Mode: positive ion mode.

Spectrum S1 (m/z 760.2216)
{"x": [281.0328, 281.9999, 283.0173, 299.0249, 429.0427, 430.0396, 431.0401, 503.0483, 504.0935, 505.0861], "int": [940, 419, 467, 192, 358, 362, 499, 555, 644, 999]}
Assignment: Likely siloxane background ion. A better scan would help confirm this. (p = 0.93). RT = 1359 s

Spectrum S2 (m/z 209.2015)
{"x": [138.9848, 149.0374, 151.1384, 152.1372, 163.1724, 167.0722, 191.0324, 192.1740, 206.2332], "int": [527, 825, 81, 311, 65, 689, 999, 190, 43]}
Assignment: The ion is C13H25N2+. A better scan would help confirm this. Some main peaks are unassigned, so the spectrum may be mixed. RT = 1340 s

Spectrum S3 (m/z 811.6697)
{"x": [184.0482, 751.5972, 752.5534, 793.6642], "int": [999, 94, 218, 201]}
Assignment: Tentative composition C47H92N2O6P+. A better scan would help confirm this. RT = 1322 s

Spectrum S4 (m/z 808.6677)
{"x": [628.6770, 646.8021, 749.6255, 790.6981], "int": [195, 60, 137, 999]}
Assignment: The ion is C48H90NO8+. A better scan would help confirm this. Some main peaks are unassigned, so the spectrum may be mixed. RT = 1344 s

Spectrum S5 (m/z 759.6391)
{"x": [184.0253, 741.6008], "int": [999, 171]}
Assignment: Tentative composition C43H88N2O6P+. A better scan would help confirm this. RT = 1322 s

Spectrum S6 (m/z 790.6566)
{"x": [250.2541, 262.2540, 263.2574, 264.2694, 280.2646, 612.6096], "int": [118, 999, 71, 236, 119, 50], "label": ["C17H32N+", "C18H32N+", "", "C18H34N+", "C18H34NO+", "C42H78NO+ (loss of C6H10O6)"]}
Assignment: Tentatively the lipid HexCer 42:3;O2 (C48H89NO8, [M+H-H2O]+). (p = 0.57). RT = 1344 s

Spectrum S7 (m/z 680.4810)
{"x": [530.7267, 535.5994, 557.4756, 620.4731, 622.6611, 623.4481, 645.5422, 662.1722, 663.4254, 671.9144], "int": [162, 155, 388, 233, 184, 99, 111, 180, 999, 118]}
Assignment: Tentative composition C42H67NO4P+. This ion alone may not settle the call. RT = 1262 s

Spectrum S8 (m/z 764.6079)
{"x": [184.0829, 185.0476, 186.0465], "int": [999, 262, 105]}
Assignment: Tentative composition C42H85NO8P+. The selected precursor is its M+2 isotope peak. RT = 1310 s

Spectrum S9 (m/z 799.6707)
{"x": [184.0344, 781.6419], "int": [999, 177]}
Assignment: The ion is C46H92N2O6P+. A better scan would help confirm this. Some main peaks are unassigned, so the spectrum may be mixed. RT = 1351 s

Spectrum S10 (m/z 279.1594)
{"x": [149.0237, 279.1579], "int": [999, 55], "label": ["C8H5O3+ (loss of C8H18O)", "C16H23O4+ (precursor)"]}
Assignment: C16H23O4+; most likely C16H22O4 as [M+H]+. No structure assigned. (p = 0.84). RT = 1334 s.
Candidates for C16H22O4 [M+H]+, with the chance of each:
  23% Dibutyl phthalate, CCCCOC(=O)c1ccccc1C(=O)OCCCC
  6% Diisobutyl phthalate, CC(C)COC(=O)c1ccccc1C(=O)OCC(C)C
  6% Octyl hydrogen phthalate, CCCCCCCCOC(=O)c1ccccc1C(=O)O
  65% something else

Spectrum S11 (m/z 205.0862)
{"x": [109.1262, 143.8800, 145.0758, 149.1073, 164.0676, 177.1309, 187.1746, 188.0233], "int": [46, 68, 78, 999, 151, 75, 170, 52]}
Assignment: The ion is C12H13O3+. A better scan would help confirm this. Some main peaks are unassigned, so the spectrum may be mixed. RT = 1319 s

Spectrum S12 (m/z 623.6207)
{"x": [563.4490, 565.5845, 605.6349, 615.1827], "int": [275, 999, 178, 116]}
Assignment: Likely inorganic or metal-containing ion. A better scan would help confirm this. (p = 0.78). RT = 1363 s

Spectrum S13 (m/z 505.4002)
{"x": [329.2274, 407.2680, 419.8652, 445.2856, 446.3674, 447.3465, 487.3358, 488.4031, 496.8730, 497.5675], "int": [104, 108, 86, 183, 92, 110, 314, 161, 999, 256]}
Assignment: Tentative composition C30H53N2O4+. A better scan would help confirm this. Some main peaks are unassigned, so the spectrum may be mixed. RT = 1347 s

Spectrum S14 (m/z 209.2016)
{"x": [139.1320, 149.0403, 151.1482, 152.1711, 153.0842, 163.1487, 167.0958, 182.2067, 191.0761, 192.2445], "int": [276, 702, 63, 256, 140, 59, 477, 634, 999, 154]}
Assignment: The ion is C13H25N2+. A better scan would help confirm this. Some main peaks are unassigned, so the spectrum may be mixed. RT = 1290 s

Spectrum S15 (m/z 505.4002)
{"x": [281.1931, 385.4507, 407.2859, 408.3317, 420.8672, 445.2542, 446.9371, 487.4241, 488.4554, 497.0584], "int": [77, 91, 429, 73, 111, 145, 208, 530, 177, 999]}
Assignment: Tentative composition C30H53N2O4+. A better scan would help confirm this. RT = 1378 s

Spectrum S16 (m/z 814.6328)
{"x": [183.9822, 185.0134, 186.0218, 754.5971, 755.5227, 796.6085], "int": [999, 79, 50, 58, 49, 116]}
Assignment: Tentative composition C46H89NO8P+. A better scan would help confirm this. Some main peaks are unassigned, so the spectrum may be mixed. RT = 1320 s

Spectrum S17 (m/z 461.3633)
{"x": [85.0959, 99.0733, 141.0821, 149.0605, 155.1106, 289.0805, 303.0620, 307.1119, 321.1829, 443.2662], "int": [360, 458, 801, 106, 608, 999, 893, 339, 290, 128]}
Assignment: Tentative composition C29H49O4+. A better scan would help confirm this. Some main peaks are unassigned, so the spectrum may be mixed. RT = 1369 s

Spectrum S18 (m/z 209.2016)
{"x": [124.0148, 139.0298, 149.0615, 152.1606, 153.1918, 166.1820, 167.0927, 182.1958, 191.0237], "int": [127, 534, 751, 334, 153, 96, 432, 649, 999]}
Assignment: The ion is C13H25N2+. A better scan would help confirm this. Some main peaks are unassigned, so the spectrum may be mixed. RT = 1366 s

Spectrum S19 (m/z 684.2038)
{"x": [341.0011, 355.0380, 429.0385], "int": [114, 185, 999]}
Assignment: Likely siloxane background ion. A better scan would help confirm this. (p = 0.93). RT = 1295 s

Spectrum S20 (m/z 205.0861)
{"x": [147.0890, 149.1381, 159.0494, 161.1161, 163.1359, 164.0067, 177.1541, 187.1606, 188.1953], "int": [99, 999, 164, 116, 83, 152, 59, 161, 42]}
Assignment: Tentative composition C12H13O3+. A better scan would help confirm this. Some main peaks are unassigned, so the spectrum may be mixed. RT = 1353 s

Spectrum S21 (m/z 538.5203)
{"x": [254.2701, 272.2855, 282.2563, 300.2740, 310.3477, 328.3137], "int": [130, 42, 999, 313, 211, 72], "label": ["", "", "", "", "C21H44N+", ""]}
Assignment: Tentative composition C34H68NO3+. (p = 0.74). RT = 1333 s

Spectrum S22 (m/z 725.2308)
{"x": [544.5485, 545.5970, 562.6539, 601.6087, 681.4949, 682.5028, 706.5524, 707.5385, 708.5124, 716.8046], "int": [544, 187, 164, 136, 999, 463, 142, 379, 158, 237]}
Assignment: Tentative composition C33H41O18+. A better scan would help confirm this. Some main peaks are unassigned, so the spectrum may be mixed. RT = 1299 s

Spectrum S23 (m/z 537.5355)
{"x": [281.3221, 282.2656, 299.3215, 519.5471], "int": [999, 177, 306, 113], "label": ["C20H41+", "", "", ""]}
Assignment: Tentative composition C34H69N2O2+. A better scan would help confirm this. (p = 0.74). RT = 1278 s

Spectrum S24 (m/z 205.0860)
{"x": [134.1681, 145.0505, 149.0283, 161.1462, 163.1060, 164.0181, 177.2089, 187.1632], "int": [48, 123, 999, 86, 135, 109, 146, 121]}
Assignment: Tentative composition C12H13O3+. A better scan would help confirm this. Some main peaks are unassigned, so the spectrum may be mixed. RT = 1279 s

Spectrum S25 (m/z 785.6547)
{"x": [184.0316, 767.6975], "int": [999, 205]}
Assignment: Probably SM 40:2;O2, C45H89N2O6P, as [M+H]+. A better scan would help confirm this. (p = 0.79). RT = 1336 s

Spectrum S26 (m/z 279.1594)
{"x": [149.0238], "int": [999], "label": ["C8H5O3+ (loss of C8H18O)"]}
Assignment: C16H23O4+; most likely C16H22O4 as [M+H]+. No structure assigned. (p = 0.79). RT = 1358 s.
Candidates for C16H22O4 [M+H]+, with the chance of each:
  30% Dibutyl phthalate, CCCCOC(=O)c1ccccc1C(=O)OCCCC
  7% Octyl hydrogen phthalate, CCCCCCCCOC(=O)c1ccccc1C(=O)O
  7% Diisobutyl phthalate, CC(C)COC(=O)c1ccccc1C(=O)OCC(C)C
  56% something else

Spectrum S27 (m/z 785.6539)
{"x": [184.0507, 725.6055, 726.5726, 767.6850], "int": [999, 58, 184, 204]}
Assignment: Probably SM 40:2;O2, C45H89N2O6P, as [M+H]+. (p = 0.81). RT = 1313 s

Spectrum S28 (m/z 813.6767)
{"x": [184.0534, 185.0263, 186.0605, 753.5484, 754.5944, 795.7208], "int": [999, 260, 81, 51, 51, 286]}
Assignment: Tentatively the lipid SM 42:3;O2 (C47H91N2O6P, [M+H]+). The selected precursor is its M+2 isotope peak. (p = 0.65). RT = 1323 s

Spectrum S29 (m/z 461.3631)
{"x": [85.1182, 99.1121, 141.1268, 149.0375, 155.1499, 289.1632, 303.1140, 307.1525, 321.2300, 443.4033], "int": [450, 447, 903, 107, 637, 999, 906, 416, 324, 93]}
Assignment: The ion is C29H49O4+. A better scan would help confirm this. Some main peaks are unassigned, so the spectrum may be mixed. RT = 1348 s

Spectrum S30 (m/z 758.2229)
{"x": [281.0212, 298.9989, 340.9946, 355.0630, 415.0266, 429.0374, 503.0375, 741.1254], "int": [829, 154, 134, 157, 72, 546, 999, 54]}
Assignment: Likely siloxane background ion. A better scan would help confirm this. (p = 0.93). RT = 1358 s

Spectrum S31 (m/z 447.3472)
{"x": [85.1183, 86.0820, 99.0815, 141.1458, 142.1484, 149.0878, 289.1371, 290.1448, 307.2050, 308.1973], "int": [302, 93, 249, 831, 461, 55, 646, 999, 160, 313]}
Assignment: Tentative composition C28H47O4+. Some main peaks are unassigned, so the spectrum may be mixed. RT = 1314 s

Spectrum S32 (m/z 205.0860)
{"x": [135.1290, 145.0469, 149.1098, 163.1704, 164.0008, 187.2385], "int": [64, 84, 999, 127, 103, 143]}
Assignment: Tentative composition C12H13O3+. A better scan would help confirm this. Some main peaks are unassigned, so the spectrum may be mixed. RT = 1378 s

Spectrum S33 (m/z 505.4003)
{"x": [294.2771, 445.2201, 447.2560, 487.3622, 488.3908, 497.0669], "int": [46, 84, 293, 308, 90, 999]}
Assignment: Tentative composition C30H53N2O4+. A better scan would help confirm this. RT = 1307 s

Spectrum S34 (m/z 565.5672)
{"x": [281.2966, 282.2804, 283.2833, 299.3072, 309.3280, 310.3115, 311.3150, 327.3384, 565.5690], "int": [272, 999, 42, 457, 263, 998, 46, 457, 42], "label": ["C18H37N2+", "C18H36NO+", "", "C18H39N2O+", "C20H41N2+", "C20H40NO+", "", "C20H43N2O+", "C36H73N2O2+ (precursor)"]}
Assignment: Likely N-[2-(hexadecanoylamino)ethyl]octadecanamide, CCCCCCCCCCCCCCCCCC(=O)NCCNC(=O)CCCCCCCCCCCCCCC or a close isomer (C36H72N2O2, [M+H]+). Likely class: Fatty Acyls. (p = 0.73). RT = 1361 s.
Candidates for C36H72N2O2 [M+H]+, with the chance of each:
  73% N-[2-(hexadecanoylamino)ethyl]octadecanamide, CCCCCCCCCCCCCCCCCC(=O)NCCNC(=O)CCCCCCCCCCCCCCC
  27% something else

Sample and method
Instrument: LTQ Velos ETD
Method: lipidomics LC-MS/MS positive mode
Run type: pooled QC
Title: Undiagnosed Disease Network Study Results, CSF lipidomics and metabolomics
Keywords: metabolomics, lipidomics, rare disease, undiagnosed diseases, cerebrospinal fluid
